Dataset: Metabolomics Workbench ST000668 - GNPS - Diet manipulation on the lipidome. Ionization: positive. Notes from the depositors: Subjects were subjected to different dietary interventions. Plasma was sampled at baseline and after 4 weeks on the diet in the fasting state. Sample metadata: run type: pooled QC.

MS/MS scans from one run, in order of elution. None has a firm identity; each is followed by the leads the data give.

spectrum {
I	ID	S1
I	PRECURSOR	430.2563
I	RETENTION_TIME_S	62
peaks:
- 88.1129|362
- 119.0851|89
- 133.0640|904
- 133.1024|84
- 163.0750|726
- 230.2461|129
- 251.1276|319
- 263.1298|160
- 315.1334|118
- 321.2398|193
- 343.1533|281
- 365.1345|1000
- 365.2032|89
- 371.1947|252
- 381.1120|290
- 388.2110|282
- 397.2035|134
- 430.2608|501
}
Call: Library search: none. No confident formula. Neutral losses: C3H6 to 388.2110. Small ions: 119.0851 C9H11+, 88.1129 C5H14N+.

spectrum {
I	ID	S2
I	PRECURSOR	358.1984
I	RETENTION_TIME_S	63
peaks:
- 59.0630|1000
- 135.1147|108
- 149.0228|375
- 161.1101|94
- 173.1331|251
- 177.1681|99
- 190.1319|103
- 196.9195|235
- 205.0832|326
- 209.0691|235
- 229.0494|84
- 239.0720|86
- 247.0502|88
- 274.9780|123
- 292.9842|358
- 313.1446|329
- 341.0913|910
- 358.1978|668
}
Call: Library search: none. No confident formula. Small ions: 173.1331 C13H17+.

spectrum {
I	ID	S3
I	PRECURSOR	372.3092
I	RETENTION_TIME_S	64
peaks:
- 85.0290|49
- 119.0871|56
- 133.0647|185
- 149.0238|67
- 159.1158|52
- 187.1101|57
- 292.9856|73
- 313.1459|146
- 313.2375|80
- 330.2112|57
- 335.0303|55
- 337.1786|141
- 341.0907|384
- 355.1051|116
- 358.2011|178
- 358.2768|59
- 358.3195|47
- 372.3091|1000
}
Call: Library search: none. No confident formula. Neutral losses: C3H9N to 313.2375. Small ions: 85.0290 C4H5O2+.

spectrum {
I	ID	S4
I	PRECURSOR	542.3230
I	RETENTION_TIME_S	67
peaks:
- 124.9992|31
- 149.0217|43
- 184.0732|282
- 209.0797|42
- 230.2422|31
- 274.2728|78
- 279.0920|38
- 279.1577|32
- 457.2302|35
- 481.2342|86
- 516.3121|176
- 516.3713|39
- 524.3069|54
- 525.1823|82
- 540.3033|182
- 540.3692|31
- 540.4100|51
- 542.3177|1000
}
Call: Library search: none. Formula candidates: C26H50NNaO7P+ 0.18.

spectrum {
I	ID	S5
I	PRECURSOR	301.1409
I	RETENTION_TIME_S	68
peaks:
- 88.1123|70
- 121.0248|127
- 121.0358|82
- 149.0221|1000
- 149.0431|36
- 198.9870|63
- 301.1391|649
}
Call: Likely formula C16H22O4 ([M+Na]+, ion C16H22NaO4+). This scan alone may not settle the call. (p = 0.71).
Annotated peaks: 121.0248: C5H6NaO2+ loss of C11H16O2 | 149.0221: C8H5O3+ loss of C8H17NaO | 301.1391: precursor
Possible structures for C16H22O4 [M+Na]+ (probability): 28% Dibutyl phthalate, CCCCOC(=O)c1ccccc1C(=O)OCCCC | 6% Diisobutyl phthalate, CC(C)COC(=O)c1ccccc1C(=O)OCC(C)C | 66% not listed

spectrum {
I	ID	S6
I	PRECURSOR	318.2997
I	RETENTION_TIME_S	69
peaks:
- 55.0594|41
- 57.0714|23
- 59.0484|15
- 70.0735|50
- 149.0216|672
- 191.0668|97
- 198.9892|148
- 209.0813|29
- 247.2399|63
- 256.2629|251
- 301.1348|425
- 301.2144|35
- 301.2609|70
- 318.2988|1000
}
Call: Best ion formula, uncertain: C18H40NO3+. This scan alone may not settle the call.

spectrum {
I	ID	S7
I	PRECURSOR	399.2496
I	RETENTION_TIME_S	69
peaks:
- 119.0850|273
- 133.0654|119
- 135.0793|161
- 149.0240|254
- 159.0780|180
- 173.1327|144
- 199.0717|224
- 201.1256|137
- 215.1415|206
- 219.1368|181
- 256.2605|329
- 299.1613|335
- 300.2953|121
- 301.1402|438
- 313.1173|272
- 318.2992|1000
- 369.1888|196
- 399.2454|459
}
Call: The ion is C18H40O7P+. This scan alone may not settle the call.

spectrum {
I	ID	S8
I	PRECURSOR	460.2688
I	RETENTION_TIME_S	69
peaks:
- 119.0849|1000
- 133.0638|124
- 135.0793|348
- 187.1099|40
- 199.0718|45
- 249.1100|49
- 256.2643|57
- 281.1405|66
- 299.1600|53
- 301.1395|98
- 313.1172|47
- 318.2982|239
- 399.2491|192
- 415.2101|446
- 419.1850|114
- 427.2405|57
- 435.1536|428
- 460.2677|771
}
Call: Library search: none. No confident formula. Neutral losses: C2H7N to 415.2101. Small ions: 119.0849 C9H11+.

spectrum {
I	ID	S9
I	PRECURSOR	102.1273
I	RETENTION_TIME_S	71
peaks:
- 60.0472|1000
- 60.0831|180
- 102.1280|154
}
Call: Best ion formula, uncertain: C6H16N+. Some main peaks are unassigned, so the spectrum may be mixed.

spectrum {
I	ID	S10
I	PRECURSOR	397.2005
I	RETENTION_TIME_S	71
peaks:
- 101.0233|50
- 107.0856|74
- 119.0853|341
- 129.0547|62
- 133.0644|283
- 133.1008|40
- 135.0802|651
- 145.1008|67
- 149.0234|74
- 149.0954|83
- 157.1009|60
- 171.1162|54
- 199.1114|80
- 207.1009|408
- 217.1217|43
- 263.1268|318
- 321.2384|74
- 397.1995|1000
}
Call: Best ion formula, uncertain: C24H29O5+. (p = 0.58).
Annotated peaks: 101.0233: C4H5O3+ | 107.0856: C8H11+ | 119.0853: C9H11+ | 129.0547: C6H9O3+ | 133.0644: C9H9O+ | 133.1008: C10H13+ | 135.0802: C9H11O+ | 145.1008: C11H13+ | 149.0234: C8H5O3+ | 149.0954: C10H13O+ | 157.1009: C12H13+ | 171.1162: C13H15+ | 199.1114: C14H15O+ loss of C10H14O4 | 207.1009: C12H15O3+ loss of C12H14O2 | 217.1217: C14H17O2+ loss of C10H12O3 | 263.1268: C15H19O4+ loss of C9H10O | 397.1995: precursor
Possible structures for C24H30O6 [M+H-H2O]+ (probability): 10% Dimethyldibenzylidene sorbitol, Cc1ccc(C2OC3COC(c4ccc(C)c(C)c4)OC3C(C(O)CO)O2)cc1C | 3% Cc1cc(C)cc(C2OC3COC(c4cc(C)cc(C)c4)OC3C(C(O)CO)O2)c1 | 87% not listed

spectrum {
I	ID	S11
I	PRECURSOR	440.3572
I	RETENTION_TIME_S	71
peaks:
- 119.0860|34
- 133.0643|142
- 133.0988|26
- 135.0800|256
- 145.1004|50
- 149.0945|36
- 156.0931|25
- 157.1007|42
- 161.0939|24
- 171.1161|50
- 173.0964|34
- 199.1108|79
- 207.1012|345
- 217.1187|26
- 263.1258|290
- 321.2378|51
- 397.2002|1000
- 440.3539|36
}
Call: Likely formula C22H46O7 ([M+NH4]+, ion C22H50NO7+). Some main peaks are unassigned, so the spectrum may be mixed.

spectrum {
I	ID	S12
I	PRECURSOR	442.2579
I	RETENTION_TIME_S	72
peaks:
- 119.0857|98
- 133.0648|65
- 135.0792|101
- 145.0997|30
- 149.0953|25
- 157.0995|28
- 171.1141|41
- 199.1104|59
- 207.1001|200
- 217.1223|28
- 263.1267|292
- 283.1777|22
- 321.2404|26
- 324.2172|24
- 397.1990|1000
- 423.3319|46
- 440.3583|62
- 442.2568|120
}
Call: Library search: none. No confident formula. Neutral losses: C2H7N to 397.1990. Small ions: 119.0857 C9H11+.

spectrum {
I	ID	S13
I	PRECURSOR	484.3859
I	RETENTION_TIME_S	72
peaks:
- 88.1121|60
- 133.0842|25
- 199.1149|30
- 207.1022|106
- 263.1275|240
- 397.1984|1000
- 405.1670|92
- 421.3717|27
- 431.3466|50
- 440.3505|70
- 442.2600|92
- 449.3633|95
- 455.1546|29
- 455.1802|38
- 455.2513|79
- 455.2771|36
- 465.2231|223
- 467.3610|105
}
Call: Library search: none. No confident formula. Neutral losses: NH3 to 467.3610. Small ions: 88.1121 C5H14N+.

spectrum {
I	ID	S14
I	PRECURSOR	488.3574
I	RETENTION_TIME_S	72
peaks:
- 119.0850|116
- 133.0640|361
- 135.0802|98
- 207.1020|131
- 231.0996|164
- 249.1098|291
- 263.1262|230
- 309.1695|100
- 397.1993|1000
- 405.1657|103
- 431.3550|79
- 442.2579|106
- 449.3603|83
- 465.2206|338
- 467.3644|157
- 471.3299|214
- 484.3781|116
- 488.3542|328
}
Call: Best ion formula, uncertain: C26H50NO7+. The call may need more than this one scan.

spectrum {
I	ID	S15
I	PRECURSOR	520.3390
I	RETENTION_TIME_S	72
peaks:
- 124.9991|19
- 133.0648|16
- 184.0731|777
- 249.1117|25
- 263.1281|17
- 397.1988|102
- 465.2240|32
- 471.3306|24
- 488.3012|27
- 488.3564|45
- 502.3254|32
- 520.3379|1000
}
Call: Likely formula C26H50NO7P ([M+H]+, ion C26H51NO7P+). (p = 0.80).
Annotated peaks: 184.0731: C5H15NO4P+ | 502.3254: C26H49NO6P+ loss of H2O | 520.3379: precursor

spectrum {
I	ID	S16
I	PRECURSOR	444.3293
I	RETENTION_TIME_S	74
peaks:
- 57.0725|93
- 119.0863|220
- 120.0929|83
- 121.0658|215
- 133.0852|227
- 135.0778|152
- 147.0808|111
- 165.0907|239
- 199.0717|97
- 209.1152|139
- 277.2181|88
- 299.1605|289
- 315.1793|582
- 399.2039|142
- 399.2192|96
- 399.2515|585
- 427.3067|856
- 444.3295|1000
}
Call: Best ion formula, uncertain: C24H46NO6+. The call may need more than this one scan. (p = 0.65).
Annotated peaks: 119.0863: C9H11+ | 121.0658: C8H9O+ | 147.0808: C10H11O+ | 165.0907: C10H13O2+ | 315.1793: C16H27O6+ loss of C8H19N | 427.3067: C24H43O6+ loss of NH3 | 444.3295: precursor
Possible structures for C24H42O6 [M+NH4]+ (probability): 47% CC(C)(C)CC(C)(C)c1ccc(OCCOCCOCCOCCOCCO)cc1 | 53% not listed

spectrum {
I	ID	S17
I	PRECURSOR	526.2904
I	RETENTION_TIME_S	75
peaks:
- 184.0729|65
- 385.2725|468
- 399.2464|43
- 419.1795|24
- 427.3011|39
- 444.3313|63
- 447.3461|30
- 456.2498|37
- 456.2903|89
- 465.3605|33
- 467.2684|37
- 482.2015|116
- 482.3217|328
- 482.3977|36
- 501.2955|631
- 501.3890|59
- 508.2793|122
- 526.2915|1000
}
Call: Best ion formula, uncertain: C27H45NO7P+.

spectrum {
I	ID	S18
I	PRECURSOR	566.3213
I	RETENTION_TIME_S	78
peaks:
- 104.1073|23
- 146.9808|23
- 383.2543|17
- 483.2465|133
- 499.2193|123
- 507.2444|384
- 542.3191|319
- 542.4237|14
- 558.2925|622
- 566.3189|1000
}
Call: The ion is C28H50NNaO7P+.

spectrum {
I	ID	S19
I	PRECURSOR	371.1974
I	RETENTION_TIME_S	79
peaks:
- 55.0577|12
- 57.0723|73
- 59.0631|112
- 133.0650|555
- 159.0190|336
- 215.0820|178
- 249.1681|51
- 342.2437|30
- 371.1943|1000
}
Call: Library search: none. Formula candidates: C21H27N2O4+ 0.25.

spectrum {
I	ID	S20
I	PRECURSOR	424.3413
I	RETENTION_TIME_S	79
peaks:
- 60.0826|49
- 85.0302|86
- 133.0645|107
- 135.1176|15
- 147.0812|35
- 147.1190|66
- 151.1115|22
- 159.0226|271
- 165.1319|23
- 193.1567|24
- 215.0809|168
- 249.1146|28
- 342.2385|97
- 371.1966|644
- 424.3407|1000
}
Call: The ion is C25H46NO4+. This scan alone may not settle the call.

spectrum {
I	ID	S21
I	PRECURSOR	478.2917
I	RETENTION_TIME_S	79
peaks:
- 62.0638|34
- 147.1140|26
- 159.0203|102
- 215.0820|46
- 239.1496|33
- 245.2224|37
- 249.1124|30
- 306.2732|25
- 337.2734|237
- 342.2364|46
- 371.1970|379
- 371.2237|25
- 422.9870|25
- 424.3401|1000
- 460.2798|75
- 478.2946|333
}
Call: The ion is C23H45NO7P+.

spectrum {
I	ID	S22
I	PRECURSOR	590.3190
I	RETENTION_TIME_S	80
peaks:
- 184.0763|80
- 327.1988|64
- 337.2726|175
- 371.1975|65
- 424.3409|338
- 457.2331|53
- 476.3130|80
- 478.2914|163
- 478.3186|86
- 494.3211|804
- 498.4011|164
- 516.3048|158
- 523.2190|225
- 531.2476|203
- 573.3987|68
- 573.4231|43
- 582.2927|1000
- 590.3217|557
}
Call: Best ion formula, uncertain: C30H50NNaO7P+. This scan alone may not settle the call.

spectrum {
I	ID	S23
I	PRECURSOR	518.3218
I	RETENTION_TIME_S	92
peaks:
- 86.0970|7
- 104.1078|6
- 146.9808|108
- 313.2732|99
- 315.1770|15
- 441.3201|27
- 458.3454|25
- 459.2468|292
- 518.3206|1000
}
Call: A weak lead: LPC 16:0, C24H50NO7P, [M+Na]+. (p = 0.63).
Annotated peaks: 146.9808: C2H5NaO4P+ | 313.2732: C19H37O3+ | 459.2468: C21H41NaO7P+ loss of C3H9N | 518.3206: precursor

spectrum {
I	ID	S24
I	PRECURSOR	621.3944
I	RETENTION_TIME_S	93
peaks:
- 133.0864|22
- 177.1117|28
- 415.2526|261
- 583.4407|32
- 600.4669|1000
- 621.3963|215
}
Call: Best ion formula, uncertain: C30H62KO10+. Another ion of the same compound would help confirm this. Some main peaks are unassigned, so the spectrum may be mixed.

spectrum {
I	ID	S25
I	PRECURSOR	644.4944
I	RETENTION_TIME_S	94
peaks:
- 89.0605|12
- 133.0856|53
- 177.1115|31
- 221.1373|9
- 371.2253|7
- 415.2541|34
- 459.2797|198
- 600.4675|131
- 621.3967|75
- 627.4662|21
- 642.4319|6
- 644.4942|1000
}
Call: Likely formula C32H66O11 ([M+NH4]+, ion C32H70NO11+). (p = 0.79).
Annotated peaks: 89.0605: C4H9O2+ | 133.0856: C6H13O3+ | 177.1115: C8H17O4+ | 221.1373: C10H21O5+ | 415.2541: C18H39O10+ | 459.2797: C20H43O11+ loss of C12H27N | 627.4662: C32H67O11+ loss of NH3 | 644.4942: precursor
Possible structures for C32H66O11 [M+NH4]+ (probability): 49% CCCCCCCCCCCCOCCOCCOCCOCCOCCOCCOCCOCCOCCOCCO | 51% not listed
